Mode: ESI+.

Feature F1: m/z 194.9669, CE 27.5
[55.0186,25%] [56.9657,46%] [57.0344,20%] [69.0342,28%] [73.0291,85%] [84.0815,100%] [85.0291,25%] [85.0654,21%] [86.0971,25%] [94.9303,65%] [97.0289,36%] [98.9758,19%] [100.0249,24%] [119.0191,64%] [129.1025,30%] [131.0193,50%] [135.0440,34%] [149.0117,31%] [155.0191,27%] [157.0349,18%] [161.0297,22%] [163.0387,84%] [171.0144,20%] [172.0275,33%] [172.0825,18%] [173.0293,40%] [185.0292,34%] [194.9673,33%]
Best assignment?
No confident match or formula.

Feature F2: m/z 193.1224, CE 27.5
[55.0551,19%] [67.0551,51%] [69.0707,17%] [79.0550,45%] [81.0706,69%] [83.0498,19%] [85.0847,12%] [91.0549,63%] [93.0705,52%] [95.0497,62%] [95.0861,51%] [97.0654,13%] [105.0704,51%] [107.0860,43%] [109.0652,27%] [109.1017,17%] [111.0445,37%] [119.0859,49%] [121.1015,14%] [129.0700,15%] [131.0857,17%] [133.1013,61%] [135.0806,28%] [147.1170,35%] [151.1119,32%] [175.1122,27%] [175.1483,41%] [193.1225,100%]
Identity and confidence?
Precursor loses H2O to 175.1122, C2H2O to 151.1119, CH2O2 to 147.1170, C2H4O2 to 133.1013. Low-mass fragments fit 151.1119 C10H15O+, 147.1170 C11H15+, 135.0806 C9H11O+, 133.1013 C10H13+, 131.0857 C10H11+, 121.1015 C9H13+, 119.0859 C9H11+, 111.0445 C6H7O2+, 109.1017 C8H13+, 109.0652 C7H9O+, 107.0860 C8H11+, 105.0704 C8H9+, 97.0654 C6H9O+, 95.0861 C7H11+, 95.0497 C6H7O+, 93.0705 C7H9+, 91.0549 C7H7+, 83.0498 C5H7O+. Possible markers: 91.0549 (benzyl or tropylium).

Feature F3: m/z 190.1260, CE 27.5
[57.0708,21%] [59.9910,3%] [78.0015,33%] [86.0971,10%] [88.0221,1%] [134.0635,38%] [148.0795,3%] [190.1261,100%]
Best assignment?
Ion C9H20NOS+, likely [M+H]+ of C9H19NOS; structure open.
Fragment ions: 57.0708: C4H9+ (C5H11NOS lost) | 59.9910: CH2NS+ (C8H18O lost) | 78.0015: CH4NOS+ (C8H16 lost) | 86.0971: C5H12N+ (C4H8OS lost) | 134.0635: C5H12NOS+ (C4H8 lost) | 148.0795: C6H14NOS+ (C3H6 lost) | 190.1261: precursor

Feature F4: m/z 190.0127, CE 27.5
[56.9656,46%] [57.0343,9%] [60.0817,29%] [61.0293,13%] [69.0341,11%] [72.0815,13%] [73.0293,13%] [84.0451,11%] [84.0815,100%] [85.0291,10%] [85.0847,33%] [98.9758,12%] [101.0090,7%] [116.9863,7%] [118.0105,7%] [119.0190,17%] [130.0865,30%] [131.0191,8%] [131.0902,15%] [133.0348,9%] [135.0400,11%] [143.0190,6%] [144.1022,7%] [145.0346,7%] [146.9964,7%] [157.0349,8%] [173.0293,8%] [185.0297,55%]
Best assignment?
Unknown.

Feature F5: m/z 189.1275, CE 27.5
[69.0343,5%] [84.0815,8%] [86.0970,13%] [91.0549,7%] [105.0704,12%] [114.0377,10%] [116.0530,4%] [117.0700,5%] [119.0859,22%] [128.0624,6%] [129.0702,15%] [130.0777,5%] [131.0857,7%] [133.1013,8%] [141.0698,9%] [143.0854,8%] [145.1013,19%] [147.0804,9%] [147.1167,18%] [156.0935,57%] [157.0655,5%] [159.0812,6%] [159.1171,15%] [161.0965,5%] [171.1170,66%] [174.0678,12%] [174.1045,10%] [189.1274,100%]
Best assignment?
Precursor loses H2O to 171.1170, CH2O to 159.1171, C2H2O to 147.1167, C3H6 to 147.0804. Low-mass fragments fit 171.1170 C13H15+, 159.1171 C12H15+, 147.1167 C11H15+, 147.0804 C10H11O+, 145.1013 C11H13+, 143.0854 C11H11+, 133.1013 C10H13+, 131.0857 C10H11+, 129.0702 C10H9+, 119.0859 C9H11+, 117.0700 C9H9+, 105.0704 C8H9+, 91.0549 C7H7+.

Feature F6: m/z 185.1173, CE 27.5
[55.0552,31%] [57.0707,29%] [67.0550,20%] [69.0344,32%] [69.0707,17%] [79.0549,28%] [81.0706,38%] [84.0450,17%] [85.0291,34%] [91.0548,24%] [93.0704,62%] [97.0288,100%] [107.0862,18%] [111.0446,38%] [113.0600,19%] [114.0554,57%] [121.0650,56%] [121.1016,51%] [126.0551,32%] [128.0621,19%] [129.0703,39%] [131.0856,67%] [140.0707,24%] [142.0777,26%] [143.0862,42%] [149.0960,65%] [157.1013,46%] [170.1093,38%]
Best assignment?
Precursor loses 2 H2O to 149.0960, 3 H2O to 131.0856, CH2O2 + H2O to 121.1016. Low-mass fragments fit 140.0707 C7H10NO2+, 126.0551 C6H8NO2+, 121.1016 C9H13+, 114.0554 C5H8NO2+, 113.0600 C6H9O2+, 111.0446 C6H7O2+, 107.0862 C8H11+, 97.0288 C5H5O2+, 93.0704 C7H9+, 85.0291 C4H5O2+, 79.0549 C6H7+.

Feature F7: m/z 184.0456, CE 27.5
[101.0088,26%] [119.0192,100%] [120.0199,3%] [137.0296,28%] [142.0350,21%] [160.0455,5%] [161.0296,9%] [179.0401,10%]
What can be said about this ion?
Reads as magnesium adduct ion (MgC6H10NO4+).

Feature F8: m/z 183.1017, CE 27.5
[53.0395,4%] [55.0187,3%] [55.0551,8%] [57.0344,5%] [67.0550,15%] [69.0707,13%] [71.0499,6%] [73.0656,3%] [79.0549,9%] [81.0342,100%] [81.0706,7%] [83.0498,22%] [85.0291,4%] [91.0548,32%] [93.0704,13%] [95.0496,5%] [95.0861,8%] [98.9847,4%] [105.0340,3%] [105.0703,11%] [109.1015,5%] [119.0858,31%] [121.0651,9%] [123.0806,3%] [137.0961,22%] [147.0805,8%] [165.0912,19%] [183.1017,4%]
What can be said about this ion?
Tentative composition C10H15O3+. The call may need more than this one scan.
Fragment ions: 55.0551: C4H7+ (C6H8O3 lost) | 57.0344: C3H5O+ (C7H10O2 lost) | 67.0550: C5H7+ (C5H8O3 lost) | 69.0707: C5H9+ (C5H6O3 lost) | 71.0499: C4H7O+ (C6H8O2 lost) | 79.0549: C6H7+ (C4H8O3 lost) | 81.0342: C5H5O+ (C5H10O2 lost) | 81.0706: C6H9+ (C4H6O3 lost) | 83.0498: C5H7O+ (C5H8O2 lost) | 85.0291: C4H5O2+ (C6H10O lost) | 91.0548: C7H7+ (C3H8O3 lost) | 93.0704: C7H9+ (C3H6O3 lost) | 95.0496: C6H7O+ (C4H8O2 lost) | 95.0861: C7H11+ (C3H4O3 lost) | 105.0703: C8H9+ (C2H6O3 lost) | 109.1015: C8H13+ (C2H2O3 lost) | 119.0858: C9H11+ (CH2O2 + H2O lost) | 121.0651: C8H9O+ (C2H6O2 lost) | 137.0961: C9H13O+ (CH2O2 lost) | 147.0805: C10H11O+ (2 H2O lost) | 165.0912: C10H13O2+ (H2O lost) | 183.1017: precursor

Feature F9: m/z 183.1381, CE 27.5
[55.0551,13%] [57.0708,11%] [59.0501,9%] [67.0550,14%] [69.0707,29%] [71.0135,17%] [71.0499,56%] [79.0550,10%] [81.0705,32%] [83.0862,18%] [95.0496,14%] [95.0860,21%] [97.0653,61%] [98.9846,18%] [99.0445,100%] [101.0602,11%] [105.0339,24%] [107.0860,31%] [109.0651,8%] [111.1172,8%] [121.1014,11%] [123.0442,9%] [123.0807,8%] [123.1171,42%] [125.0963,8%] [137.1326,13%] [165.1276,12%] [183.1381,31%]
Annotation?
Ion C11H19O2+, likely [M+H]+ of C11H18O2; structure open.
Fragment ions: 55.0551: C4H7+ (C7H12O2 lost) | 57.0708: C4H9+ (C7H10O2 lost) | 59.0501: C3H7O+ (C8H12O lost) | 67.0550: C5H7+ (C6H12O2 lost) | 69.0707: C5H9+ (C6H10O2 lost) | 71.0135: C3H3O2+ (C8H16 lost) | 71.0499: C4H7O+ (C7H12O lost) | 79.0550: C6H7+ (C5H12O2 lost) | 81.0705: C6H9+ (C5H10O2 lost) | 83.0862: C6H11+ (C5H8O2 lost) | 95.0496: C6H7O+ (C5H12O lost) | 95.0860: C7H11+ (C4H8O2 lost) | 97.0653: C6H9O+ (C5H10O lost) | 99.0445: C5H7O2+ (C6H12 lost) | 101.0602: C5H9O2+ (C6H10 lost) | 107.0860: C8H11+ (C3H8O2 lost) | 109.0651: C7H9O+ (C4H10O lost) | 111.1172: C8H15+ (C3H4O2 lost) | 121.1014: C9H13+ (C2H6O2 lost) | 123.0807: C8H11O+ (C3H8O lost) | 123.1171: C9H15+ (C2H4O2 lost) | 125.0963: C8H13O+ (C3H6O lost) | 137.1326: C10H17+ (CH2O2 lost) | 165.1276: C11H17O+ (H2O lost) | 183.1381: precursor

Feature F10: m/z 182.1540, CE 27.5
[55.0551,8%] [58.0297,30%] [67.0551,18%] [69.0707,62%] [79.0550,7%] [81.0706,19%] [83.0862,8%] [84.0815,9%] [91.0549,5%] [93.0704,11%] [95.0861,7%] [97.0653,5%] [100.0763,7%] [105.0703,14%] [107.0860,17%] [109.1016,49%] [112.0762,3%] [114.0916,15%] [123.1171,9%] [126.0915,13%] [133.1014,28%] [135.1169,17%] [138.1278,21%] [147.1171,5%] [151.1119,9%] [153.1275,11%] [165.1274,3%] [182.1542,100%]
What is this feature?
Ion C11H20NO+, likely [M+H]+ of C11H19NO; structure open.
Fragment ions: 55.0551: C4H7+ (C7H13NO lost) | 58.0297: C2H4NO+ (C9H16 lost) | 67.0551: C5H7+ (C6H13NO lost) | 69.0707: C5H9+ (C6H11NO lost) | 79.0550: C6H7+ (C5H13NO lost) | 81.0706: C6H9+ (C5H11NO lost) | 83.0862: C6H11+ (C5H9NO lost) | 84.0815: C5H10N+ (C6H10O lost) | 91.0549: C7H7+ (C4H13NO lost) | 93.0704: C7H9+ (C4H11NO lost) | 95.0861: C7H11+ (C4H9NO lost) | 97.0653: C6H9O+ (C5H11N lost) | 100.0763: C5H10NO+ (C6H10 lost) | 105.0703: C8H9+ (C3H11NO lost) | 107.0860: C8H11+ (C3H9NO lost) | 109.1016: C8H13+ (C3H7NO lost) | 112.0762: C6H10NO+ (C5H10 lost) | 114.0916: C6H12NO+ (C5H8 lost) | 123.1171: C9H15+ (C2H5NO lost) | 126.0915: C7H12NO+ (C4H8 lost) | 133.1014: C10H13+ (CH7NO lost) | 135.1169: C10H15+ (CH5NO lost) | 138.1278: C9H16N+ (C2H4O lost) | 147.1171: C11H15+ (H2O + NH3 lost) | 151.1119: C10H15O+ (CH5N lost) | 153.1275: C10H17O+ (CH3N lost) | 165.1274: C11H17O+ (NH3 lost) | 182.1542: precursor

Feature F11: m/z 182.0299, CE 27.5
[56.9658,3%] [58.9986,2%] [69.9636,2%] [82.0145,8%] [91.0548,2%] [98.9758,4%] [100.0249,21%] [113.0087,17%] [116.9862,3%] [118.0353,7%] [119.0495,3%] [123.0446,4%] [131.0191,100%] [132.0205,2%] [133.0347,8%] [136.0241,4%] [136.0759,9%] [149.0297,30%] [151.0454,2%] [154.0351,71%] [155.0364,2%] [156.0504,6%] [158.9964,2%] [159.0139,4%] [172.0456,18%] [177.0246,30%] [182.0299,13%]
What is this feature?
Precursor loses CO to 154.0351.

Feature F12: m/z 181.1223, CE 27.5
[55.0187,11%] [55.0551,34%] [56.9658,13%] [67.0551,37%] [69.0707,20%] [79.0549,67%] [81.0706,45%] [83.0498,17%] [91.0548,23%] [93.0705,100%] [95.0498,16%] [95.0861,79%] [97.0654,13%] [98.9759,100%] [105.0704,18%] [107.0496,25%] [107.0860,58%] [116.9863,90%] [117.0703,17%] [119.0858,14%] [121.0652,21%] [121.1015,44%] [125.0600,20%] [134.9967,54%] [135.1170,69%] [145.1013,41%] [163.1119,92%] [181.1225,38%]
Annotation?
Ion C11H17O2+, likely [M+H]+ of C11H16O2; structure open.
Structure candidates for C11H16O2 [M+H]+, most likely first: Dihydroactinidiolide, CC1(C)CCCC2(C)OC(=O)C=C12 (0.09) | 4-(4-methylpent-3-enyl)-2,3-dihydropyran-6-one, CC(C)=CCCC1=CC(=O)OCC1 (0.07) | 3-hexyl-5-methylidenefuran-2-one, C=C1C=C(CCCCCC)C(=O)O1 (0.05) | none of these (0.79)
Fragment ions: 55.0187: C3H3O+ (C8H14O lost) | 55.0551: C4H7+ (C7H10O2 lost) | 67.0551: C5H7+ (C6H10O2 lost) | 69.0707: C5H9+ (C6H8O2 lost) | 79.0549: C6H7+ (C5H10O2 lost) | 81.0706: C6H9+ (C5H8O2 lost) | 83.0498: C5H7O+ (C6H10O lost) | 91.0548: C7H7+ (C4H10O2 lost) | 93.0705: C7H9+ (C4H8O2 lost) | 95.0498: C6H7O+ (C5H10O lost) | 95.0861: C7H11+ (C4H6O2 lost) | 97.0654: C6H9O+ (C5H8O lost) | 105.0704: C8H9+ (C3H8O2 lost) | 107.0496: C7H7O+ (C4H10O lost) | 107.0860: C8H11+ (C3H6O2 lost) | 117.0703: C9H9+ (C2H8O2 lost) | 119.0858: C9H11+ (C2H6O2 lost) | 121.0652: C8H9O+ (C3H8O lost) | 121.1015: C9H13+ (C2H4O2 lost) | 125.0600: C7H9O2+ (C4H8 lost) | 135.1170: C10H15+ (CH2O2 lost) | 145.1013: C11H13+ (2 H2O lost) | 163.1119: C11H15O+ (H2O lost) | 181.1225: precursor

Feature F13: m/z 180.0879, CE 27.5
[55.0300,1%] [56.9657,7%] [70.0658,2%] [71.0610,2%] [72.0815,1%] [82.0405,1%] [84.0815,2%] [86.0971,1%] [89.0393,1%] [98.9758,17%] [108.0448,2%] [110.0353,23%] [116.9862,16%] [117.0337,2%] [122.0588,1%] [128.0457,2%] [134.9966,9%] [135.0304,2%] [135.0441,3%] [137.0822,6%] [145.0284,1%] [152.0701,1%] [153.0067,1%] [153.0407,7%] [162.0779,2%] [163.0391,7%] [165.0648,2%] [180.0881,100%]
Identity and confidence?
Tentative composition C7H10N5O+. The call may need more than this one scan.

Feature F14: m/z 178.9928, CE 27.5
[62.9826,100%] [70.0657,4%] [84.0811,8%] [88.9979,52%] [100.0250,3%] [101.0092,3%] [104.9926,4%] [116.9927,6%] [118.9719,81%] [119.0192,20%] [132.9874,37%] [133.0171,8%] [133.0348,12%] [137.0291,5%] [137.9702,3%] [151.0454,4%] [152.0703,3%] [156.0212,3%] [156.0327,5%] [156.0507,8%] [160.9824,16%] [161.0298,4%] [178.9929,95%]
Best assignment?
Precursor loses H2O to 160.9824, CH2O2 to 132.9874, C2H4O2 to 118.9719.

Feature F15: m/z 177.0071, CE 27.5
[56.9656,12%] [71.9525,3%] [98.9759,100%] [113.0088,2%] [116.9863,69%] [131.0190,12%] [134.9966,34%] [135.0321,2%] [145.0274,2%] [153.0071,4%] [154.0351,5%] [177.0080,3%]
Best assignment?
Reads as calcium adduct ion (CaC4H9O5+).

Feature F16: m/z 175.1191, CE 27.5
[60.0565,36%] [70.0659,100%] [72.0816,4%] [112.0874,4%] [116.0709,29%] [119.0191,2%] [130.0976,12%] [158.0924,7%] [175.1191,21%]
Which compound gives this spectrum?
[M+H]+ of C6H14N4O2; best candidate, uncertain: Arginine, NC(N)=NCCCC(N)C(=O)O.
Structure candidates for C6H14N4O2 [M+H]+, most likely first: Arginine, NC(N)=NCCCC(N)C(=O)O (0.69) | none of these (0.31)
Fragment ions: 70.0659: C4H8N+ (C2H7N3O2 lost) | 72.0816: C4H10N+ (C2H5N3O2 lost) | 112.0874: C5H10N3+ (CH5NO2 lost) | 116.0709: C5H10NO2+ (CH5N3 lost) | 130.0976: C5H12N3O+ (CH3NO lost) | 158.0924: C6H12N3O2+ (NH3 lost) | 175.1191: precursor

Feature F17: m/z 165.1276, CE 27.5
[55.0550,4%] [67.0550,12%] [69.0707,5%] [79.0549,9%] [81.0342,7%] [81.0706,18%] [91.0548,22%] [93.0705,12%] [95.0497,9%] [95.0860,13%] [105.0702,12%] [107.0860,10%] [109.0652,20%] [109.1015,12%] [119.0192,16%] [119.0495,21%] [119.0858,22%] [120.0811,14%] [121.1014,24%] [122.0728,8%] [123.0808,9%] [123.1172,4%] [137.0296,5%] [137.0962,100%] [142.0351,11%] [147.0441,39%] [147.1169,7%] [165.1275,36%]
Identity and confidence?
Precursor loses C2H4 to 137.0962, C2H6O to 119.0858, C4H8 to 109.0652. Low-mass fragments fit 147.1169 C11H15+, 137.0962 C9H13O+, 123.0808 C8H11O+, 121.1014 C9H13+, 120.0811 C8H10N+, 119.0858 C9H11+, 109.1015 C8H13+, 109.0652 C7H9O+, 107.0860 C8H11+, 105.0702 C8H9+, 95.0860 C7H11+, 95.0497 C6H7O+, 93.0705 C7H9+, 91.0548 C7H7+, 81.0706 C6H9+, 79.0549 C6H7+. Possible markers: 91.0548 (benzyl or tropylium).

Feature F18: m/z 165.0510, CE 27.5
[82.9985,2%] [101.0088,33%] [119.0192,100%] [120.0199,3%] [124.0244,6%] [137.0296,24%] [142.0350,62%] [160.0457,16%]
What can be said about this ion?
Reads as magnesium adduct ion (MgC6H9N2O2+).

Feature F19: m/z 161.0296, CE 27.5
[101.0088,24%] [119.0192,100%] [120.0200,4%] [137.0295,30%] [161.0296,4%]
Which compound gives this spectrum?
Reads as magnesium adduct ion (MgC4H9O5+).

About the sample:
Species named by the depositors: Raphanus sativus
MS platform: Q Exactive
Study: Reference metabolome of Raphanus sativus, several tissues, redundant spectra removed
